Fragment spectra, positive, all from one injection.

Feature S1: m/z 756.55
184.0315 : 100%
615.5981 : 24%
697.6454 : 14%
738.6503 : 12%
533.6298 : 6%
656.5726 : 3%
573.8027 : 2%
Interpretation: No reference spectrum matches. Formula: undetermined. Retention time: 2224 s.

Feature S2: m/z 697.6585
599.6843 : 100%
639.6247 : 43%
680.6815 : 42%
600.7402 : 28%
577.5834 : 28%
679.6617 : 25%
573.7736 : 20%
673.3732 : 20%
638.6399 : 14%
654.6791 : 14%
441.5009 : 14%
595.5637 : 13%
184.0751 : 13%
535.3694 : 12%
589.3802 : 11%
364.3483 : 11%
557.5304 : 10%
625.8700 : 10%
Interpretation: Likely inorganic or metal-containing ion. Estimated probability 0.65. Retention time: 2259 s.

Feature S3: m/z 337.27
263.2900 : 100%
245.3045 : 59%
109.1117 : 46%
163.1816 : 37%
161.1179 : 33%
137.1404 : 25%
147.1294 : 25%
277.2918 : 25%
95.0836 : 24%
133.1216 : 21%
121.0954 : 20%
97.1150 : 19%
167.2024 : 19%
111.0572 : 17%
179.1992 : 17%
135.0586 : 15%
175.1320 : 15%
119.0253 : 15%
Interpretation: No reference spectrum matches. Formula: undetermined. Small ions: 161.1179 C8H17O3+, 133.1216 C7H17O2+. Retention time: 2375 s.

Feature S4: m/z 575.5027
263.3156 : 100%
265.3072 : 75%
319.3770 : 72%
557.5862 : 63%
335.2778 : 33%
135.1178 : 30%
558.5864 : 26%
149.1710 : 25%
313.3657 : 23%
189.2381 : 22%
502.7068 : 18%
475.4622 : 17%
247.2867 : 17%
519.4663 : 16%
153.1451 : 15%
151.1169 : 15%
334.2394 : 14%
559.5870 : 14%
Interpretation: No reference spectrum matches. Formula: undetermined. Retention time: 2422 s.

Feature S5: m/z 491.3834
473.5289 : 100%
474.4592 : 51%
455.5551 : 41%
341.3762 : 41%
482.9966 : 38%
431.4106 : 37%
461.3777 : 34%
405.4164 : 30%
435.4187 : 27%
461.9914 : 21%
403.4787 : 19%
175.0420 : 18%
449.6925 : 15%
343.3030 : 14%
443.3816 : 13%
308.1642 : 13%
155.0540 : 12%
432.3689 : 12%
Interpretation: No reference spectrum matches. Formula: undetermined. Retention time: 2494 s.

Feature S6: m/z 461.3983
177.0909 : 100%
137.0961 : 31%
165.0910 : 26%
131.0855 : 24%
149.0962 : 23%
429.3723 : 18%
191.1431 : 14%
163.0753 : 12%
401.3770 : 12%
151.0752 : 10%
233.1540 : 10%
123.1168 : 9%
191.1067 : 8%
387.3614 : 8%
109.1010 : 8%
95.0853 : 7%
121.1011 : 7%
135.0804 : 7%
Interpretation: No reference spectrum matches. Formula: undetermined. Small ions: 149.0962 C10H13O+, 131.0855 C10H11+, 123.1168 C9H15+, 121.1011 C9H13+, 109.1010 C8H13+, 95.0853 C7H11+. Retention time: 2512 s.

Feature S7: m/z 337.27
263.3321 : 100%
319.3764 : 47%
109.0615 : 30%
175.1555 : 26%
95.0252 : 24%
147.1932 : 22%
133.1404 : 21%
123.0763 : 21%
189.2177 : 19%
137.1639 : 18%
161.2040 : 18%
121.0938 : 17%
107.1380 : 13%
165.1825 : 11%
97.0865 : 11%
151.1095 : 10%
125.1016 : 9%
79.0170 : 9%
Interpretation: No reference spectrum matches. Formula: undetermined. Small ions: 79.0170 C5H3O+. Retention time: 2538 s.

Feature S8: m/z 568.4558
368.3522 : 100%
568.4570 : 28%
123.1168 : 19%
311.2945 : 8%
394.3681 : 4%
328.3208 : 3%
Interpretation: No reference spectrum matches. Formula: undetermined. Small ions: 123.1168 C9H15+. Retention time: 2610 s.

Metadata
Organism: Papio anubis
Instrument: LTQ Orbitrap Velos (Thermo Scientific)
Preparation in this study: Lipid extraction from fetal left ventricle tissue; nanoACQUITY UPLC HSS T3 reverse-phase column, positive ESI, LTQ Orbitrap Velos, m/z 200-2000.
Study design: Study of how moderate maternal nutrient restriction causing intrauterine growth restriction affects fetal baboon cardiac tissue. Lipidomics of fetal heart tissue was done, with fetuses from control-fed or 70% diet-restricted mothers.
Run details: material: fetal cardiac tissue
Title: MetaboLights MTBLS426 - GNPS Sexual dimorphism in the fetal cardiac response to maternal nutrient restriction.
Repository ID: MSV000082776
